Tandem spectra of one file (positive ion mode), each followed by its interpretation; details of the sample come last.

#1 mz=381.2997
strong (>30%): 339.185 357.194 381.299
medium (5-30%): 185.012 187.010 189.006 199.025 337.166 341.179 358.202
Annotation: Ion formula probably C21H42NaO4+. This ion alone may not settle the call. Some main peaks are unassigned, so the spectrum may be mixed. Retention time: 5.5 min.

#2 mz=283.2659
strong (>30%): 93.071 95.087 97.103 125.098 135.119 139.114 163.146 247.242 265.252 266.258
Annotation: Likely formula C18H34O2 ([M+H]+, ion C18H35O2+). Class: Fatty Acyls. Retention time: 5.5 min.
Peaks: 265.252 = C18H33O+ (H2O lost); 247.242 = C18H31+ (2 H2O lost); 135.119 = C10H15+; 97.103 = C7H13+; 95.087 = C7H11+; 93.071 = C7H9+

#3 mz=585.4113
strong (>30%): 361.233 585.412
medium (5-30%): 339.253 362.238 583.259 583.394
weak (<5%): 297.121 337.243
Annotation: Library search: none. Candidate ion formulas, none certain: C31H57N2O8+ (score 0.29, explains 79%). Retention time: 5.5 min.

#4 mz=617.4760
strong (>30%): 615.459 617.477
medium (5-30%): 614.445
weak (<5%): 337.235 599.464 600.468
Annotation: Ion formula probably C36H66NaO6+. Retention time: 5.5 min.

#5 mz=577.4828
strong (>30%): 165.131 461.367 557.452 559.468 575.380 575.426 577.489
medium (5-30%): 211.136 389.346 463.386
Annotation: Ion formula probably C36H65O5+. Retention time: 5.5 min.

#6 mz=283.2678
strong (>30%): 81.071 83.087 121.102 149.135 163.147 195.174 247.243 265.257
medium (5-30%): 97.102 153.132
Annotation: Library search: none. Formula: undetermined. Neutral losses: H2O to 265.257. By mass alone: 83.087 C6H11+, 81.071 C6H9+. Retention time: 5.5 min.

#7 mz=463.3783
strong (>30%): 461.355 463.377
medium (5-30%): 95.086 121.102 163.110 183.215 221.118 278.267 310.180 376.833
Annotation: Ion formula probably C29H51O4+. A better scan would help confirm this. Retention time: 5.5 min.

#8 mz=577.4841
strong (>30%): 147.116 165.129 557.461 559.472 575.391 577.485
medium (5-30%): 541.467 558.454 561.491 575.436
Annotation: Ion formula probably C36H65O5+. Retention time: 5.6 min.

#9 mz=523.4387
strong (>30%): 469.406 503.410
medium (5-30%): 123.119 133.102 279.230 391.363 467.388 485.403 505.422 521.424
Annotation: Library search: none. Formula: undetermined. Neutral losses: 3 H2O to 469.406. Retention time: 5.6 min.

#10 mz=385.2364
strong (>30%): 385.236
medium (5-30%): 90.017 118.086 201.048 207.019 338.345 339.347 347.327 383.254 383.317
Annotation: Ion formula probably C22H34NaO4+. A better scan would help confirm this. Retention time: 5.6 min.

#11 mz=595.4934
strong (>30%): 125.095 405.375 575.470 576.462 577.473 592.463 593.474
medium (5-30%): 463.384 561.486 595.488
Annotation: Ion formula probably C36H67O6+. A better scan would help confirm this. Retention time: 5.6 min.

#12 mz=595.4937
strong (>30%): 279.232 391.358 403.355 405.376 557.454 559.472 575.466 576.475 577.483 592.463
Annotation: Ion formula probably C36H67O6+. Retention time: 5.7 min.
Peaks: 577.483 = C36H65O5+ (H2O lost); 559.472 = C36H63O4+ (2 H2O lost); 405.376 = C27H49O2+; 403.355 = C27H47O2+; 391.358 = C26H47O2+; 279.232 = C18H31O2+

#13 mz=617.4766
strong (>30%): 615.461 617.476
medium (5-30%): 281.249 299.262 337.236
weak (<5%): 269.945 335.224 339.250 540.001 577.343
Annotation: Ion formula probably C36H66NaO6+. This ion alone may not settle the call. Retention time: 5.7 min.

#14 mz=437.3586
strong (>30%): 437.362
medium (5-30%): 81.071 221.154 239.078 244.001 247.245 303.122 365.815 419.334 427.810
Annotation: Ion formula probably C27H49O4+. A better scan would help confirm this. Retention time: 5.7 min.

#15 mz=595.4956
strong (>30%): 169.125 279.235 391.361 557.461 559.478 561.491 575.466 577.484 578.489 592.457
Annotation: Ion formula probably C36H67O6+. A better scan would help confirm this. Retention time: 5.7 min.
Peaks: 577.484 = C36H65O5+ (H2O lost); 559.478 = C36H63O4+ (2 H2O lost); 391.361 = C26H47O2+; 279.235 = C18H31O2+

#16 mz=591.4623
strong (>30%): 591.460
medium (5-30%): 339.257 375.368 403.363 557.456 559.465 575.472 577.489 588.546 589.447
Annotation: Ion formula probably C36H63O6+. This ion alone may not settle the call. Retention time: 5.7 min.

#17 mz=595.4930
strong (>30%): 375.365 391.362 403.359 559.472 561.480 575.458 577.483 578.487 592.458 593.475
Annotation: Ion formula probably C36H67O6+. Retention time: 5.7 min.
Peaks: 577.483 = C36H65O5+ (H2O lost); 559.472 = C36H63O4+ (2 H2O lost); 403.359 = C27H47O2+; 375.365 = C26H47O+

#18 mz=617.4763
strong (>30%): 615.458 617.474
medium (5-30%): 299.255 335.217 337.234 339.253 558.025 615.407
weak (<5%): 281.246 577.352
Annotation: Ion formula probably C36H66NaO6+. A better scan would help confirm this. Retention time: 5.7 min.

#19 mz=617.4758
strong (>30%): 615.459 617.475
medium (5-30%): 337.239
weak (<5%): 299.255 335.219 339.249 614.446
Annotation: Ion formula probably C36H66NaO6+. Retention time: 5.7 min.

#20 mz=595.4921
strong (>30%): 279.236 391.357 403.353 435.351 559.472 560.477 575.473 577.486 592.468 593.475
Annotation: Ion formula probably C36H67O6+. Retention time: 5.7 min.
Peaks: 577.486 = C36H65O5+ (H2O lost); 559.472 = C36H63O4+ (2 H2O lost); 435.351 = C27H47O4+; 403.353 = C27H47O2+; 391.357 = C26H47O2+

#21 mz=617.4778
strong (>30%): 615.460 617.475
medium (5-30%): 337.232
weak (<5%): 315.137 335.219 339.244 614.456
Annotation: Ion formula probably C36H66NaO6+. This ion alone may not settle the call. Retention time: 5.7 min.

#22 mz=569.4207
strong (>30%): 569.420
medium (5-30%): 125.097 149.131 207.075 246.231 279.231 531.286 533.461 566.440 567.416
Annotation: Ion formula probably C34H58NaO5+. This ion alone may not settle the call. Retention time: 5.7 min.

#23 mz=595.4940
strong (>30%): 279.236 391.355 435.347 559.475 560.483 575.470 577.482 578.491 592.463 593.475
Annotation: Ion formula probably C36H67O6+. Retention time: 5.7 min.
Peaks: 577.482 = C36H65O5+ (H2O lost); 559.475 = C36H63O4+ (2 H2O lost); 435.347 = C27H47O4+; 391.355 = C26H47O2+

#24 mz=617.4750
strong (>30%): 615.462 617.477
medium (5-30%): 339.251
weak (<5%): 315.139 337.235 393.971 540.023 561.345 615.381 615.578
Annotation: Ion formula probably C36H66NaO6+. A better scan would help confirm this. Retention time: 5.7 min.

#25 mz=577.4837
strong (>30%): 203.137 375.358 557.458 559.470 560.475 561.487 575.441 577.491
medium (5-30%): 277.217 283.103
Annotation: Ion formula probably C36H65O5+. Retention time: 5.8 min.
Peaks: 559.470 = C36H63O4+ (H2O lost); 375.358 = C26H47O+; 277.217 = C18H29O2+

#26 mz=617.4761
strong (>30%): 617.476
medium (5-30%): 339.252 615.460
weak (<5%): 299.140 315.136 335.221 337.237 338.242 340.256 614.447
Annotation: Likely formula C36H66O6 ([M+Na]+, ion C36H66NaO6+). Retention time: 5.8 min.

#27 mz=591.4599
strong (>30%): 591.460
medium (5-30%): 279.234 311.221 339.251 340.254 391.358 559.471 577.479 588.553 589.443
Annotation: Ion formula probably C36H63O6+. A better scan would help confirm this. Retention time: 5.8 min.

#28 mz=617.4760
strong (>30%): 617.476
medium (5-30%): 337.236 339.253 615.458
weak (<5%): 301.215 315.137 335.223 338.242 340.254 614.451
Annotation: Likely formula C36H66O6 ([M+Na]+, ion C36H66NaO6+). Retention time: 5.8 min.

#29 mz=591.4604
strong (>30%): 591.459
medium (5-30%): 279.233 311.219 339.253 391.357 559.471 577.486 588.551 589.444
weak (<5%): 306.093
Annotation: Ion formula probably C36H63O6+. A better scan would help confirm this. Retention time: 5.8 min.

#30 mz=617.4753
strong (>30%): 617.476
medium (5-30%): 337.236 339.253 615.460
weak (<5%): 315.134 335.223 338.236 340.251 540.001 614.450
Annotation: Likely formula C36H66O6 ([M+Na]+, ion C36H66NaO6+). Retention time: 5.8 min.

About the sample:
Species: Homo sapiens
Instrument: maXis
Preparation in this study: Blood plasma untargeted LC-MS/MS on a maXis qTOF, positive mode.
Sample metadata: time: 030 min after dosing; clinical group: before antibiotics; treatment: probe drugs (omeprazole, dextromethorphan, caffeine, midazolam); material: blood plasma; method: LC-MS/MS positive mode maXis
Dataset: INN - Drug Metabolism Blood
MassIVE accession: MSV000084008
